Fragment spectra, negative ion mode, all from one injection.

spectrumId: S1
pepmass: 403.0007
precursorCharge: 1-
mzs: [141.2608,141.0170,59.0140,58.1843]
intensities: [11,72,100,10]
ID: Probably not a sample metabolite as such: salt cluster ion, C8H15O12PNa3-. It comes off at 550 s. Collision energy 77.

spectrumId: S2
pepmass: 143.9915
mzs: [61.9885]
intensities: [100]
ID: Probably not a sample metabolite as such: salt cluster ion, C2H3NO5Na-. It comes off at 552 s. Collision energy 77.

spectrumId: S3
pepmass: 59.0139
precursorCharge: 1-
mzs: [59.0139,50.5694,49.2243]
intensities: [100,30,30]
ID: The ion is C2H3O2-. A better scan would help confirm this. It comes off at 551 s. Collision energy 77.

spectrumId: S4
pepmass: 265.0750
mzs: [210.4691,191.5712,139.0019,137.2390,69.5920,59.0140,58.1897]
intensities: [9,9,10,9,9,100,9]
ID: Ion C10H17O6S-, likely [M-H]- of C10H18O6S; structure open. A better scan would help confirm this. It comes off at 549 s. Collision energy 77.
Peak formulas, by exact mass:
- m/z 59.0140 C2H3O2-

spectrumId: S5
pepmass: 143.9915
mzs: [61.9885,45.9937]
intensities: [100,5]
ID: Probably not a sample metabolite as such: salt cluster ion, C2H3NO5Na-. It comes off at 549 s. Collision energy 77.

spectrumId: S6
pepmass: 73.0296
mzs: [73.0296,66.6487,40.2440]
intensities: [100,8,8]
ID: Best ion formula, uncertain: C3H5O2-. A better scan would help confirm this. It comes off at 552 s. Collision energy 77.

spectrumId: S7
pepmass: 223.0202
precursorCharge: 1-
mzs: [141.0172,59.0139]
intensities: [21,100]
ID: Probably not a sample metabolite as such: salt cluster ion, C6H9O6Na2-. It comes off at 551 s. Collision energy 77.

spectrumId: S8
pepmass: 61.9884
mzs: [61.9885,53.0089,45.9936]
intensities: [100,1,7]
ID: The ion is NO3-. May be an in-source fragment. It comes off at 549 s. Collision energy 77.

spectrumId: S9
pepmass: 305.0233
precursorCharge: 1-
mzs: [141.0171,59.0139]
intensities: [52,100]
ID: Probably not a sample metabolite as such: salt cluster ion, C8H12O8Na3-. It comes off at 550 s. Collision energy 77.

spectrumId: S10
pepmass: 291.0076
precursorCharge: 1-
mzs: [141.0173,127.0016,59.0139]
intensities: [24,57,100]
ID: The ion is C7H14Cl2N2O4P-. A better scan would help confirm this. It comes off at 547 s. Collision energy 77.

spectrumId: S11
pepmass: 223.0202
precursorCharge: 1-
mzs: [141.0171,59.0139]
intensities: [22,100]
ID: Probably not a sample metabolite as such: salt cluster ion, C6H9O6Na2-. It comes off at 548 s. Collision energy 77.

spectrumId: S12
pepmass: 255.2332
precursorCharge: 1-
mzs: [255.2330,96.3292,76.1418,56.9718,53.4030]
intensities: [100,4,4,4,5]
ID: The ion is C16H31O2-. A better scan would help confirm this. It comes off at 554 s. Collision energy 77.

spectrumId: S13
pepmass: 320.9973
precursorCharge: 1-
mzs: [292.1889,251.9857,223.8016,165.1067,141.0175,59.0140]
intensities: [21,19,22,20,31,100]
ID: Probably not a sample metabolite as such: salt cluster ion, C8H12O8Na2K-. A better scan would help confirm this. It comes off at 552 s. Collision energy 77.

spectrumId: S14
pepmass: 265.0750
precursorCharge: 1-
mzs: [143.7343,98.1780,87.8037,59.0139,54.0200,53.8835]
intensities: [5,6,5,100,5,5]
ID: Best ion formula, uncertain: C10H17O6S-. A better scan would help confirm this. It comes off at 553 s. Collision energy 77.
Peak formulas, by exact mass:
- m/z 59.0139 C2H3O2-

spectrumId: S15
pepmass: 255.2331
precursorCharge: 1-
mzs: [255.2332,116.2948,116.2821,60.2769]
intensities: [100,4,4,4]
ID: The ion is C16H31O2-. A better scan would help confirm this. It comes off at 550 s. Collision energy 77.

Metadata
Sample origin: Escherichia coli
Mass spectrometer: Thermo Orbitrap Exploris 240
Time: 0 h
Strain: clinical isolate
Material: bacterial cell pellet
Dose: 4x MIC
Title: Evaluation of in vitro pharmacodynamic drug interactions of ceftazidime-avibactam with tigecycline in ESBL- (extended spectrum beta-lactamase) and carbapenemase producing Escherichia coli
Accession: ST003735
